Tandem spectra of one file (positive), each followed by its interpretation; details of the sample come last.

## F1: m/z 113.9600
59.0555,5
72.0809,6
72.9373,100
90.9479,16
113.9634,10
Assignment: Reads as inorganic or metal-containing ion. RT = 9.3 min

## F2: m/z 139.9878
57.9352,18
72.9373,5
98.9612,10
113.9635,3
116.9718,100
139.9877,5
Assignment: Reads as inorganic or metal-containing ion. RT = 9.3 min

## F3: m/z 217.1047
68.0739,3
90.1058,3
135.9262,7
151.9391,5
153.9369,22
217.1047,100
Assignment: Reads as inorganic or metal-containing ion. A better scan would help confirm this. RT = 9.4 min

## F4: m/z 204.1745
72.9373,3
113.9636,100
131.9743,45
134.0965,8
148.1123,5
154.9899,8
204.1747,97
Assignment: Tentative composition C14H22N+. A better scan would help confirm this. Some main peaks are unassigned, so the spectrum may be mixed. RT = 9.4 min

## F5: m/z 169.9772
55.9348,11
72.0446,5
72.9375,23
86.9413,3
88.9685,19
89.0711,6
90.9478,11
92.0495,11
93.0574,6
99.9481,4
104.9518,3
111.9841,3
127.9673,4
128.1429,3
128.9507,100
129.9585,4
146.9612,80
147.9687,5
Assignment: Reads as inorganic or metal-containing ion. RT = 9.4 min

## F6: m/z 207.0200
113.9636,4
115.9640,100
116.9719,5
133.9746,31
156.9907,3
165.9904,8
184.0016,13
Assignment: Reads as inorganic or metal-containing ion. A better scan would help confirm this. RT = 9.4 min

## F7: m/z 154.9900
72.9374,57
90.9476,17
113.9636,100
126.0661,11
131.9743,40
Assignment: Reads as inorganic or metal-containing ion. RT = 9.4 min

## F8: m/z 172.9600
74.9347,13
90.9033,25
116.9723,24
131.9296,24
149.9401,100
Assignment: Reads as inorganic or metal-containing ion. RT = 9.4 min

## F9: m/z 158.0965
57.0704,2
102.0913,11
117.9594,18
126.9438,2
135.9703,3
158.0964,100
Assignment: Reads as inorganic or metal-containing ion. A better scan would help confirm this. RT = 9.4 min

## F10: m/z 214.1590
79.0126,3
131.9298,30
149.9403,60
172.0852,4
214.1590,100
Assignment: Reads as inorganic or metal-containing ion. A better scan would help confirm this. RT = 9.5 min

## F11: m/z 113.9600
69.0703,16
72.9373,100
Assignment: Reads as inorganic or metal-containing ion. RT = 9.5 min

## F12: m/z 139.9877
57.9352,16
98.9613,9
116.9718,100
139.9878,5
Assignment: Reads as inorganic or metal-containing ion. RT = 9.5 min

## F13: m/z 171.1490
72.0447,68 C3H6NO+ (loss of C6H13N)
72.9374,41
83.0856,26 C6H11+ (loss of C3H8N2O)
88.9322,8
89.0709,85 C3H9N2O+ (loss of C6H10)
90.9477,17
99.9478,7
106.9426,6
108.8986,4
116.9718,38
117.9585,6
147.9688,23
148.9774,6
157.0882,6
171.1491,100 precursor
Assignment: [M+H]+ of C9H18N2O; best candidate, uncertain: 3-Cyclohexyl-1,1-dimethylurea, CN(C)C(=O)NC1CCCCC1. RT = 9.5 min.
Structure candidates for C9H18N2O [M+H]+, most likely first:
  3-Cyclohexyl-1,1-dimethylurea, CN(C)C(=O)NC1CCCCC1: 58%
  none of these: 42%

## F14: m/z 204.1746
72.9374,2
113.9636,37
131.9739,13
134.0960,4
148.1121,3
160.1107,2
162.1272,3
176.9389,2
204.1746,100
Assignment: Tentative composition C14H22N+. A better scan would help confirm this. RT = 9.6 min

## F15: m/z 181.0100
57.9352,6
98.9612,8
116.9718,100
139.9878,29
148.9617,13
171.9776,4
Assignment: Reads as inorganic or metal-containing ion. RT = 9.6 min

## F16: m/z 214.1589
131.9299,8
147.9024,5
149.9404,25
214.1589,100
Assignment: Reads as inorganic or metal-containing ion. A better scan would help confirm this. RT = 9.7 min

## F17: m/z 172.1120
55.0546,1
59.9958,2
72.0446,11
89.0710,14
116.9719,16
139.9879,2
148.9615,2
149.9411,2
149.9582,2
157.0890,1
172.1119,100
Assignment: No annotation. RT = 9.7 min

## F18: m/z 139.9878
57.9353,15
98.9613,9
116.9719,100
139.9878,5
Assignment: Reads as inorganic or metal-containing ion. RT = 9.7 min

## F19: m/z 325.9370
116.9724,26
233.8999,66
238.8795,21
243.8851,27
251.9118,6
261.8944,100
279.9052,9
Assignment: Reads as inorganic or metal-containing ion. RT = 9.7 min

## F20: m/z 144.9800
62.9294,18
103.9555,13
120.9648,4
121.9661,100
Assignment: Reads as inorganic or metal-containing ion. A better scan would help confirm this. RT = 9.7 min

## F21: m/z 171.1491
72.0447,50 C3H6NO+ (loss of C6H13N)
72.9374,48
83.0857,26 C6H11+ (loss of C3H8N2O)
88.9320,8
89.0710,100 C3H9N2O+ (loss of C6H10)
90.9479,14
116.9642,9
116.9719,41
147.9691,16
171.1491,89 precursor
Assignment: [M+H]+ of C9H18N2O; best candidate, uncertain: 3-Cyclohexyl-1,1-dimethylurea, CN(C)C(=O)NC1CCCCC1. RT = 9.8 min.
Structure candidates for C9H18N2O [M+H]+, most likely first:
  3-Cyclohexyl-1,1-dimethylurea, CN(C)C(=O)NC1CCCCC1: 58%
  none of these: 42%

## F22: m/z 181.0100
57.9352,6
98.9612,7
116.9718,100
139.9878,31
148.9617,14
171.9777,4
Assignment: Reads as inorganic or metal-containing ion. RT = 9.8 min

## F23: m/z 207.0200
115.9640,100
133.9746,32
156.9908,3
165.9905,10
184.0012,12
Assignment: Reads as inorganic or metal-containing ion. A better scan would help confirm this. RT = 9.8 min

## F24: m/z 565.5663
281.2946,31 C18H37N2+
282.2783,95 C18H36NO+
283.2834,9
299.3044,21 C18H39N2O+
309.3258,31 C20H41N2+
310.3094,100 C20H40NO+
311.3141,12
327.3369,24 C20H43N2O+
Assignment: [M+H]+ of C36H72N2O2; probably N-[2-(hexadecanoylamino)ethyl]octadecanamide, CCCCCCCCCCCCCCCCCC(=O)NCCNC(=O)CCCCCCCCCCCCCCC or a near isomer. Likely class: Fatty Acyls. RT = 9.8 min.
Structure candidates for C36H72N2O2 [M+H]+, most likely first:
  N-[2-(hexadecanoylamino)ethyl]octadecanamide, CCCCCCCCCCCCCCCCCC(=O)NCCNC(=O)CCCCCCCCCCCCCCC: 73%
  none of these: 27%

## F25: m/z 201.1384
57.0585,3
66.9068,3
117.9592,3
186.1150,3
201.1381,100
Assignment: Ion C13H17N2+, likely [M+H]+ of C13H16N2; structure open. RT = 9.8 min

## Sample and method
MS platform: Q Exactive
Sample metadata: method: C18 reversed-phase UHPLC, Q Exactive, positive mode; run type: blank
Data set: SEED - Rat Cecum
Tags: SEED, CMI, rat, cecum
Repository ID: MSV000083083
